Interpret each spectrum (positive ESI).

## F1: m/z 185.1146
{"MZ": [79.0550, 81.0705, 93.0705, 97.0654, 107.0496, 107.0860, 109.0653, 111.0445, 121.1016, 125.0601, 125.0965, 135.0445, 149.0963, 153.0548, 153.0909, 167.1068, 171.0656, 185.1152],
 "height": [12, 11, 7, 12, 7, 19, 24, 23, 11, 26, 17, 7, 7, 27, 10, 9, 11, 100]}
Ion formula C8H18NaO3+; adduct and structure open. Another ion of the same compound would help confirm this. Eluted at 3.5 min.

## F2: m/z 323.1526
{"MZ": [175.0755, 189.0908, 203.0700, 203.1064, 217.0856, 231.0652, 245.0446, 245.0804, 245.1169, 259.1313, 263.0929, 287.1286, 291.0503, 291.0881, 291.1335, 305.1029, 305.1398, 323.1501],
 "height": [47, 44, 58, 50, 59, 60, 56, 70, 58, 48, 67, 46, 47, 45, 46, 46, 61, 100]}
Reads as metal adduct ion. Eluted at 3.6 min.

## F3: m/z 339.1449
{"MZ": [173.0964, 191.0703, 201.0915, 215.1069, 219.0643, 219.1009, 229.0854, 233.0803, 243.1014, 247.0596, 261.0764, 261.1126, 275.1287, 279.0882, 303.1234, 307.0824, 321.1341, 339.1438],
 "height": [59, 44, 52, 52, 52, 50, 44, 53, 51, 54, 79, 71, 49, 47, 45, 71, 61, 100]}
Reads as metal adduct ion. Eluted at 3.6 min.

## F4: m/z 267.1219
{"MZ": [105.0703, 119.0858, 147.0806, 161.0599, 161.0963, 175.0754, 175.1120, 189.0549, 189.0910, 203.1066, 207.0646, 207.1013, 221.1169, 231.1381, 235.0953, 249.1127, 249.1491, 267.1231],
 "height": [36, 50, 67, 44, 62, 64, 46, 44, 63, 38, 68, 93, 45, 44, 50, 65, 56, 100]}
Tentative composition C14H19O5+. Eluted at 3.6 min.
Peak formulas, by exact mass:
105.0703 C8H9+
119.0858 C9H11+
147.0806 C10H11O+
161.0599 C10H9O2+
161.0963 C11H13O+
175.0754 C11H11O2+
175.1120 C12H15O+
189.0549 C11H9O3+
189.0910 C12H13O2+
203.1066 C13H15O2+
249.1127 C14H17O4+
267.1231 C14H19O5+ precursor

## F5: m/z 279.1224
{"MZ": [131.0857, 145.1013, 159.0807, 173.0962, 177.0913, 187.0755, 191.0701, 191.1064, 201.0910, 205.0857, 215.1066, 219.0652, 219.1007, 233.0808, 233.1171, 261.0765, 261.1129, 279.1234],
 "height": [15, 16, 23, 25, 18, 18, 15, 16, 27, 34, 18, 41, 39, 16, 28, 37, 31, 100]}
Likely formula C15H18O5 ([M+H]+, ion C15H19O5+). Eluted at 3.6 min.
Peak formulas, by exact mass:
131.0857 C10H11+
145.1013 C11H13+
159.0807 C11H11O+
173.0962 C12H13O+
177.0913 C11H13O2+
187.0755 C12H11O2+
191.0701 C11H11O3+
191.1064 C12H15O2+
201.0910 C13H13O2+
215.1066 C14H15O2+
219.0652 C12H11O4+
233.0808 C13H13O4+
233.1171 C14H17O3+
261.1129 C15H17O4+
279.1234 C15H19O5+ precursor

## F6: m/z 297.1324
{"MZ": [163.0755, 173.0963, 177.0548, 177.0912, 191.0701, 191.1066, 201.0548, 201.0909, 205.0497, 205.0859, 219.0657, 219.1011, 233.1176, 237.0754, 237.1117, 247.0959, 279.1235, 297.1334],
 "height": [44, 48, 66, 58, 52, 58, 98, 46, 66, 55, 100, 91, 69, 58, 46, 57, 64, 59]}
Likely formula C15H20O6 ([M+H]+, ion C15H21O6+). Eluted at 3.6 min.
Peak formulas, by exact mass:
163.0755 C10H11O2+
173.0963 C12H13O+
177.0548 C10H9O3+
177.0912 C11H13O2+
191.0701 C11H11O3+
191.1066 C12H15O2+
201.0548 C12H9O3+
201.0909 C13H13O2+
205.0859 C12H13O3+
219.0657 C12H11O4+
233.1176 C14H17O3+
279.1235 C15H19O5+
297.1334 C15H21O6+ precursor

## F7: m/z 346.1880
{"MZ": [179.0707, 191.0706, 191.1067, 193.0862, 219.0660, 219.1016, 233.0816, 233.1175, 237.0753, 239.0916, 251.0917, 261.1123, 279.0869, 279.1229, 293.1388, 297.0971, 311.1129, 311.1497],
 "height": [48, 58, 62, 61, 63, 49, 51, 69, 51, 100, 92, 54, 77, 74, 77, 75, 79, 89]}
Likely formula C16H24O7 ([M+NH4]+, ion C16H28NO7+). Eluted at 3.6 min.
Peak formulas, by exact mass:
179.0707 C10H11O3+
219.1016 C13H15O3+
233.0816 C13H13O4+
233.1175 C14H17O3+
251.0917 C13H15O5+
261.1123 C15H17O4+
279.1229 C15H19O5+
293.1388 C16H21O5+
311.1497 C16H23O6+

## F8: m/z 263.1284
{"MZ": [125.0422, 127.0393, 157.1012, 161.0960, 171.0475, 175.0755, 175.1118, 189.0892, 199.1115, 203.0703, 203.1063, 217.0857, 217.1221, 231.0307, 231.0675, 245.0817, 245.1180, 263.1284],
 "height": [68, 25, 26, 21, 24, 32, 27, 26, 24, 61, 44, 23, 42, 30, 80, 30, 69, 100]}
Ion formula C15H19O4+; adduct and structure open. Eluted at 3.7 min.
Peak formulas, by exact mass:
127.0393 C6H7O3+
157.1012 C12H13+
161.0960 C11H13O+
175.0755 C11H11O2+
175.1118 C12H15O+
199.1115 C14H15O+
203.0703 C12H11O3+
217.1221 C14H17O2+
245.1180 C15H17O3+
263.1284 C15H19O4+ precursor

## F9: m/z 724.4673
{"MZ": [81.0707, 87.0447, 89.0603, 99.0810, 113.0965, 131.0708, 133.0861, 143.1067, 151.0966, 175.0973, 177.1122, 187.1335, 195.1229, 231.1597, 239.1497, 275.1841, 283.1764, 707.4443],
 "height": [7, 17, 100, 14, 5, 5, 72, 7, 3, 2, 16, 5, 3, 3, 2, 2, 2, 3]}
Tentative composition C32H70NO16+. Eluted at 3.7 min.
Peak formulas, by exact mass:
81.0707 C6H9+
87.0447 C4H7O2+
89.0603 C4H9O2+
99.0810 C6H11O+
113.0965 C7H13O+
131.0708 C6H11O3+
133.0861 C6H13O3+
143.1067 C8H15O2+
177.1122 C8H17O4+
187.1335 C10H19O3+
Candidates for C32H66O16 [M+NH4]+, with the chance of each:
OCCOCCOCCOCCOCCOCCOCCOCCCCOCCOCCOCCOCCOCCOCCOCCO (in silico) (0.11)
CCOCCOCCOCCOCCOCCOCCOCCOCCOCCOCCOCCOCCOCCOCCOCCO (0.04)
something else (0.85)

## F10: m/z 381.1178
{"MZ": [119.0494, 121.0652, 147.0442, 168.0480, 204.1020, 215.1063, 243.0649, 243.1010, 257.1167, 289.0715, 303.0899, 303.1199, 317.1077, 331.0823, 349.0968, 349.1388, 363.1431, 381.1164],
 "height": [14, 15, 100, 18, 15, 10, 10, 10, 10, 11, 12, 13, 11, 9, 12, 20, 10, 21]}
Low-mass fragments fit 121.0652 C8H9O+. Formula: undetermined. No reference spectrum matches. Eluted at 3.7 min.

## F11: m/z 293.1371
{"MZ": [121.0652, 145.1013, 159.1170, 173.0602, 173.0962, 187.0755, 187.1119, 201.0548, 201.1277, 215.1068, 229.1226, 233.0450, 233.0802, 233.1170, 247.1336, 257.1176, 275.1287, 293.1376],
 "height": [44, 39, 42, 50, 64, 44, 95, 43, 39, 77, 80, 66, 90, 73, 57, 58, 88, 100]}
Neutral losses: H2O to 275.1287, 2 H2O to 257.1176, C2H4O2 to 233.1170, CH2O2 + H2O to 229.1226. Low-mass fragments fit 159.1170 C12H15+, 145.1013 C11H13+, 121.0652 C8H9O+. Formula: undetermined. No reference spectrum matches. Eluted at 3.7 min.

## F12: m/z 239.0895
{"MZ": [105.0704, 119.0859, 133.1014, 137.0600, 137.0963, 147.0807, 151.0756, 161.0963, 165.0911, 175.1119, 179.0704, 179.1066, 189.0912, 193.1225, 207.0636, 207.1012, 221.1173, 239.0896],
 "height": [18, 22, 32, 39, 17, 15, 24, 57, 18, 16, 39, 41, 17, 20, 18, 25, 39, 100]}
Tentative composition C10H16NaO5+. The call may need more than this one scan. Eluted at 3.8 min.
Peak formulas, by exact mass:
105.0704 C8H9+
119.0859 C9H11+
137.0600 C8H9O2+
137.0963 C9H13O+
147.0807 C10H11O+
151.0756 C9H11O2+
165.0911 C10H13O2+
179.0704 C10H11O3+
207.0636 C9H12NaO4+
239.0896 C10H16NaO5+ precursor

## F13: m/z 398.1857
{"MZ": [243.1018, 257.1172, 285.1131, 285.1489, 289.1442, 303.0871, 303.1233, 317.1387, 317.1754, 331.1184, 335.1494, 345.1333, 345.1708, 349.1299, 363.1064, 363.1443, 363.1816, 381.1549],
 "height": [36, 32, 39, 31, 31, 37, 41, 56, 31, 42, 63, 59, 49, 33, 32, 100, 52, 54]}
Formula: undetermined. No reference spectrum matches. Eluted at 3.8 min.

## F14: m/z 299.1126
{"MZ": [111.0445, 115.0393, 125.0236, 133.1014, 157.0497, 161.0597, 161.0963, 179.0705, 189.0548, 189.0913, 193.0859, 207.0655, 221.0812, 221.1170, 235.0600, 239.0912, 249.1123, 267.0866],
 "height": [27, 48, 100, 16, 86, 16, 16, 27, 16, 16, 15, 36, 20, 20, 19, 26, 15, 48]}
Likely formula C14H18O7 ([M+H]+, ion C14H19O7+). Eluted at 3.8 min.
Peak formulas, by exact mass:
111.0445 C6H7O2+
115.0393 C5H7O3+
125.0236 C6H5O3+
133.1014 C10H13+
157.0497 C7H9O4+
161.0597 C10H9O2+
161.0963 C11H13O+
179.0705 C10H11O3+
189.0548 C11H9O3+
189.0913 C12H13O2+
193.0859 C11H13O3+
207.0655 C11H11O4+
221.0812 C12H13O4+
235.0600 C12H11O5+
239.0912 C12H15O5+
267.0866 C13H15O6+

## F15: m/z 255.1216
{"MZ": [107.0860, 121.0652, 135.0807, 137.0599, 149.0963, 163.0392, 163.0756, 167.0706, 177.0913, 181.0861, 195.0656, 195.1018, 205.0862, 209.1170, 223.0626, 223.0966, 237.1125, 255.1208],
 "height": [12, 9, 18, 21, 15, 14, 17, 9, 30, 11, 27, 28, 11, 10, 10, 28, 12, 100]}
Neutral losses: H2O to 237.1125, CH4O to 223.0966, CH2O2 to 209.1170, C2H4O2 to 195.1018. Formula candidates: C13H19O5+ (score 0.74, explains 83%). Top candidate: [M+H]+ of C13H18O5. If C13H19O5+: fragment formulas: 237.1125 C13H17O4+, 223.0966 C12H15O4+, 205.0862 C12H13O3+, 195.1018 C11H15O3+, 195.0656 C10H11O4+, 181.0861 C10H13O3+, 177.0913 C11H13O2+, 167.0706 C9H11O3+, 163.0756 C10H11O2+, 149.0963 C10H13O+, 137.0599 C8H9O2+, 135.0807 C9H11O+, 121.0652 C8H9O+, 107.0860 C8H11+. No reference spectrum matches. Eluted at 3.8 min.

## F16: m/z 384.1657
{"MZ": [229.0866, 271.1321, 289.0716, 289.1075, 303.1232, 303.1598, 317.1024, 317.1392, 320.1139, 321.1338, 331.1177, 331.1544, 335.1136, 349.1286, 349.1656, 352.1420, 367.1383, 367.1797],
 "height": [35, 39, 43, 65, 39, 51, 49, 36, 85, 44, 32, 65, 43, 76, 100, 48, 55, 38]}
Ion formula C18H26NO8+; adduct and structure open. Eluted at 3.8 min.
Peak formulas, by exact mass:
289.0716 C15H13O6+
289.1075 C16H17O5+
303.1232 C17H19O5+
317.1024 C17H17O6+
320.1139 C16H18NO6+
321.1338 C17H21O6+
331.1177 C18H19O6+
335.1136 C17H19O7+
349.1286 C18H21O7+
352.1420 C17H22NO7+

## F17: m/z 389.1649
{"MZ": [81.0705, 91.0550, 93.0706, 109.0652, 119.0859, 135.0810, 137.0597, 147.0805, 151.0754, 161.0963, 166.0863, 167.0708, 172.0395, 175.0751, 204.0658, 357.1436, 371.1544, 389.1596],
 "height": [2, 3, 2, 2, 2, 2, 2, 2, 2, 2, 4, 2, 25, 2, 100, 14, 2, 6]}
Formula candidates: C19H25N4O3S+ (score 0.12, explains 91%). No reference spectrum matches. Eluted at 3.9 min.

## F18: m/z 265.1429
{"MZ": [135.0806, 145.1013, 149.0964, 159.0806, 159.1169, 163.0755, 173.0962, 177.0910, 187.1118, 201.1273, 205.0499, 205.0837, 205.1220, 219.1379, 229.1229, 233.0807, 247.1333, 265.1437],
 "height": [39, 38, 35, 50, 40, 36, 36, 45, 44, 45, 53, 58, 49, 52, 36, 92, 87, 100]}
Ion formula C15H21O4+; adduct and structure open. Eluted at 3.9 min.
Peak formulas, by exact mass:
135.0806 C9H11O+
145.1013 C11H13+
149.0964 C10H13O+
159.0806 C11H11O+
159.1169 C12H15+
163.0755 C10H11O2+
173.0962 C12H13O+
177.0910 C11H13O2+
187.1118 C13H15O+
201.1273 C14H17O+
219.1379 C14H19O2+
229.1229 C15H17O2+
247.1333 C15H19O3+
265.1437 C15H21O4+ precursor
Candidates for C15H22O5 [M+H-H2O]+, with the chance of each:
artemisinin, CC1CCC2C(C)C(=O)OC3OC4(C)CCC1C32OO4 (0.16)
something else (0.84)

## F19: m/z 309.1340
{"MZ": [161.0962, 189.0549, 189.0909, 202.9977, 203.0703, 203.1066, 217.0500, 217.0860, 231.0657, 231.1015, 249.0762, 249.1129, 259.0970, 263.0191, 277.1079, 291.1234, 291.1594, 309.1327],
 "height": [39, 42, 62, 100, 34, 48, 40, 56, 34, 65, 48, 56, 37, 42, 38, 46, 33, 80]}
Likely formula C16H20O6 ([M+H]+, ion C16H21O6+). Eluted at 3.9 min.
Peak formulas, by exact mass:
161.0962 C11H13O+
189.0549 C11H9O3+
189.0909 C12H13O2+
203.0703 C12H11O3+
203.1066 C13H15O2+
217.0860 C13H13O3+
231.0657 C13H11O4+
231.1015 C14H15O3+
249.0762 C13H13O5+
249.1129 C14H17O4+
259.0970 C15H15O4+
277.1079 C15H17O5+
291.1234 C16H19O5+
309.1327 C16H21O6+ precursor

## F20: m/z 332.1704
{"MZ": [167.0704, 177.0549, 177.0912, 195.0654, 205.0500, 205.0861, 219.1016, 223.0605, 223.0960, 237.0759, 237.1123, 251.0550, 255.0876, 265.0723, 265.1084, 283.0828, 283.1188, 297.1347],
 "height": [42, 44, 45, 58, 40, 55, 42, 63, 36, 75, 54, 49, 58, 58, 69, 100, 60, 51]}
Likely formula C15H22O7 ([M+NH4]+, ion C15H26NO7+). Eluted at 3.9 min.
Peak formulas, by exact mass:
167.0704 C9H11O3+
177.0549 C10H9O3+
177.0912 C11H13O2+
205.0861 C12H13O3+
219.1016 C13H15O3+
237.0759 C12H13O5+
237.1123 C13H17O4+
255.0876 C12H15O6+
265.1084 C14H17O5+
283.1188 C14H19O6+
297.1347 C15H21O6+

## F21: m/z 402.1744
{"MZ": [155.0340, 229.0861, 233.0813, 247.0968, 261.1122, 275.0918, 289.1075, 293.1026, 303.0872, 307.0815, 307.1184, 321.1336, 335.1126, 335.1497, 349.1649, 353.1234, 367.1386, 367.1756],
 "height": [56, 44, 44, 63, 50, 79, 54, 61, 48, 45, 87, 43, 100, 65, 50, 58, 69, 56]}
Reads as metal adduct ion. Eluted at 3.9 min.

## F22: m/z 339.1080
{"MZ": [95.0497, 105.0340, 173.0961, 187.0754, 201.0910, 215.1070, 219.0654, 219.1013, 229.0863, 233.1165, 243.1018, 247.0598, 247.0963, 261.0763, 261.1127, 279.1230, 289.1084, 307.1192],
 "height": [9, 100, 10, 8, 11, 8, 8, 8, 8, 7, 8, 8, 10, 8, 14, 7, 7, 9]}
Likely formula C16H18O8 ([M+H]+, ion C16H19O8+). Eluted at 3.9 min.
Peak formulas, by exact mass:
95.0497 C6H7O+
105.0340 C7H5O+
173.0961 C12H13O+
187.0754 C12H11O2+
201.0910 C13H13O2+
215.1070 C14H15O2+
219.0654 C12H11O4+
229.0863 C14H13O3+
243.1018 C15H15O3+
247.0963 C14H15O4+
261.0763 C14H13O5+
261.1127 C15H17O4+

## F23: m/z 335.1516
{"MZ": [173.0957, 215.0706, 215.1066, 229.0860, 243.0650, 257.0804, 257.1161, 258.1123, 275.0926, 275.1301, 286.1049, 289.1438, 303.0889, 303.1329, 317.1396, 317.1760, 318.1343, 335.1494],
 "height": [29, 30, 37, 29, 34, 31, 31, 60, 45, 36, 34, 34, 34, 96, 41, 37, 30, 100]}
Tentative composition C18H23O6+. Eluted at 3.9 min.
Peak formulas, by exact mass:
215.0706 C13H11O3+
215.1066 C14H15O2+
229.0860 C14H13O3+
275.0926 C15H15O5+
275.1301 C16H19O4+
289.1438 C17H21O4+
317.1396 C18H21O5+
335.1494 C18H23O6+ precursor

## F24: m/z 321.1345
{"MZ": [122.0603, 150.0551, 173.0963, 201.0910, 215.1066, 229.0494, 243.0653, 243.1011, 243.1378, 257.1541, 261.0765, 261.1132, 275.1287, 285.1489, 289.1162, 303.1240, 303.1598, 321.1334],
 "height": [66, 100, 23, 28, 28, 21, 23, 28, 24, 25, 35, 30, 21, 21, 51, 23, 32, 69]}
Reads as metal adduct ion. Eluted at 4.0 min.

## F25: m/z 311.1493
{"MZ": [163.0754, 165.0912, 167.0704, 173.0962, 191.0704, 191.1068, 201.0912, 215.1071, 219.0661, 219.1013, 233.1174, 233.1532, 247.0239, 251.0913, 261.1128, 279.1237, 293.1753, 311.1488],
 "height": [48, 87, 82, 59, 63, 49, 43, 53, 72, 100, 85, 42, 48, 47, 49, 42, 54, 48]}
Ion formula C16H23O6+; adduct and structure open. Eluted at 4.0 min.
Peak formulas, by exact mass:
163.0754 C10H11O2+
165.0912 C10H13O2+
167.0704 C9H11O3+
173.0962 C12H13O+
191.0704 C11H11O3+
191.1068 C12H15O2+
201.0912 C13H13O2+
215.1071 C14H15O2+
233.1174 C14H17O3+
251.0913 C13H15O5+
261.1128 C15H17O4+
279.1237 C15H19O5+
311.1488 C16H23O6+ precursor

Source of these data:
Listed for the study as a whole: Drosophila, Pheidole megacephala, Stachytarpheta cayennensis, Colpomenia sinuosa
Instrument: Q Exactive
This injection: material: seawater dissolved organic matter; latitude and longitude as deposited: 21.64 N, 158.06 W; method: C18 reverse phase, positive mode, Q Exactive; extract: methanol (100%)
Project: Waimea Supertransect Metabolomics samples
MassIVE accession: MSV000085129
